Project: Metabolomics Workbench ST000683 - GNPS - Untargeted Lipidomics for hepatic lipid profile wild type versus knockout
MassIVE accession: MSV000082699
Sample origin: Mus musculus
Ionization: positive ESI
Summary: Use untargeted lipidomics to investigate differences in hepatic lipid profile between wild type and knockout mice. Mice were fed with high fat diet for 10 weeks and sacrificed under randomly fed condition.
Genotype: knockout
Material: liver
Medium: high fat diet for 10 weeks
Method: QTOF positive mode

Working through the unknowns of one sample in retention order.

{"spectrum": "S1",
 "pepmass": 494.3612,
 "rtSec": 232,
 "msms": {"88.114": 206,"102.127": [187, "C6H16N+"],"103.132": 69,"155.009": 87,"283.277": 76,"295.231": 67,"322.348": [2136, "C22H44N+ loss of C3H9O6P"],"340.359": [1051, "C22H46NO+ loss of C3H7O5P"],"420.322": [248, "C22H47NO4P+ loss of C3H6O2"],"434.319": 175,"435.224": 54,"451.313": 164,"476.223": 192,"476.252": 56,"476.355": 958,"477.423": 127,"494.361": [10000, "C25H53NO6P+ precursor"]}}
Result: Probably LPE O-20:1, C25H52NO6P, as [M+H]+. This scan alone may not settle the call. Estimated probability 0.79.

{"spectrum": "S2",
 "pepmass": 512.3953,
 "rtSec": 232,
 "msms": {"317.320": [671, "C23H41+ loss of C6H13NO6"],"323.337": 602,"333.314": [464, "C23H41O+ loss of C6H13NO5"],"335.329": [866, "C23H43O+ loss of C6H11NO5"],"361.310": [673, "C24H41O2+ loss of C5H13NO4"],"363.325": [669, "C24H43O2+ loss of C5H11NO4"],"379.358": [3359, "C25H47O2+ loss of C4H7NO4"],"381.335": [987, "C24H45O3+ loss of C5H9NO3"],"389.344": [875, "C26H45O2+ loss of C3H9NO4"],"407.352": [1003, "C26H47O3+ loss of C3H7NO3"],"417.338": [685, "C27H45O3+ loss of C2H9NO3"],"421.366": [6426, "C27H49O3+ loss of C2H5NO3"],"423.382": [601, "C27H51O3+ loss of C2H3NO3"],"431.352": [1166, "C28H47O3+ loss of CH7NO3"],"433.360": 514,"435.341": 624,"449.362": [2148, "C28H49O4+ loss of CH5NO2"],"459.341": 462,"467.375": [3657, "C28H51O5+ loss of CH3NO"],"477.358": [3022, "C29H49O5+ loss of H2O + NH3"],"495.369": [4602, "C29H51O6+ loss of NH3"],"512.395": [10000, "C29H54NO6+ precursor"]}}
Result: Likely formula C29H50O6 ([M+NH4]+, ion C29H54NO6+). Estimated probability 0.88.

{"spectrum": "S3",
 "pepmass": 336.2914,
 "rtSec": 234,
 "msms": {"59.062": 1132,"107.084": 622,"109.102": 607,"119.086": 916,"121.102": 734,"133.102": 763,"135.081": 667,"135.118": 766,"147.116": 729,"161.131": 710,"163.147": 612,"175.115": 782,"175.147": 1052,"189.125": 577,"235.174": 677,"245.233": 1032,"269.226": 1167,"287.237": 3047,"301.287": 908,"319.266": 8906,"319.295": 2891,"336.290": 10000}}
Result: Tentative composition C21H38NO2+. This scan alone may not settle the call.

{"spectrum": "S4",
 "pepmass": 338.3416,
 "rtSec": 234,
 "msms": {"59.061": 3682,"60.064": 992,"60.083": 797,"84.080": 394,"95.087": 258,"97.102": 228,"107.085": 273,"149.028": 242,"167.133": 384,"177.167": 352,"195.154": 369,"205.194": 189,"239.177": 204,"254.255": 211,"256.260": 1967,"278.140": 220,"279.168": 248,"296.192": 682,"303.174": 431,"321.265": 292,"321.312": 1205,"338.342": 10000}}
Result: Tentative composition C22H44NO+. This scan alone may not settle the call.

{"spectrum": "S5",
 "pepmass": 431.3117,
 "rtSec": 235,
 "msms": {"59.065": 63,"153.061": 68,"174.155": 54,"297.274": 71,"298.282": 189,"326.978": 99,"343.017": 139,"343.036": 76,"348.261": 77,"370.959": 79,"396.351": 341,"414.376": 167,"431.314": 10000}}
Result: Tentative composition C25H44NaO4+. This ion alone may not settle the call.

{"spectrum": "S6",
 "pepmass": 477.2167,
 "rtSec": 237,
 "msms": {"59.062": 125,"83.051": 213,"86.070": 195,"117.011": 477,"147.019": [574, "C5H8O3P+"],"159.020": 158,"165.031": [1318, "C5H10O4P+"],"183.041": 2340,"215.095": 149,"229.003": 5498,"271.054": 225,"361.093": 137,"376.247": 115,"379.105": [1385, "C15H25O7P2+ loss of C7H14"],"391.281": 221,"415.291": 168,"416.985": 141,"417.157": [1091, "C19H31O6P2+ loss of C3H8O"],"417.233": 275,"435.169": [10000, "C19H33O7P2+ loss of C3H6"],"460.311": 148,"477.217": [7295, "C22H39O7P2+ precursor"]}}
Result: Tentative composition C22H39O7P2+. Estimated probability 0.74.

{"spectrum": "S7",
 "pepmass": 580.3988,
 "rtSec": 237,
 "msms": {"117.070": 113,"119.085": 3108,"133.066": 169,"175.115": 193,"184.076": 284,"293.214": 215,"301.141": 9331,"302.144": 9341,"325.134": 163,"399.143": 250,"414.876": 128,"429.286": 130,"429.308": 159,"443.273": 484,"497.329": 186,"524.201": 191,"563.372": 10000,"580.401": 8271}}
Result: Formula candidates: C29H59NO8P+ 0.25. Losses from the precursor: NH3 to 563.372. Low-mass fragments fit 119.085 C9H11+.

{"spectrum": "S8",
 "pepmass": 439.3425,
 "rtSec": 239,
 "msms": {"111.118": 309,"121.103": 335,"127.074": [337, "C7H11O2+"],"163.146": 346,"165.091": [268, "C10H13O2+"],"207.172": 256,"239.201": [270, "C15H27O2+"],"256.970": 352,"259.244": 295,"315.304": [841, "C23H39+ loss of C3H8O5"],"317.314": 331,"333.315": [2827, "C23H41O+ loss of C3H6O4"],"335.329": [589, "C23H43O+ loss of C3H4O4"],"343.299": [397, "C24H39O+ loss of C2H8O4"],"351.327": [3667, "C23H43O2+ loss of C3H4O3"],"361.310": [1212, "C24H41O2+ loss of C2H6O3"],"377.335": 526,"379.327": 945,"395.351": [1273, "C25H47O3+ loss of CO2"],"398.298": 383,"421.327": 590,"439.341": [10000, "C26H47O5+ precursor"]}}
Result: Likely formula C26H46O5 ([M+H]+, ion C26H47O5+). This scan alone may not settle the call. Estimated probability 0.84.
Structure candidates for C26H46O5 [M+H]+, most likely first: CCCCCCCCCCCCCCCCCC=C1CC(CO)(COC(C)=O)OC1=O, p=0.37; something else, p=0.63
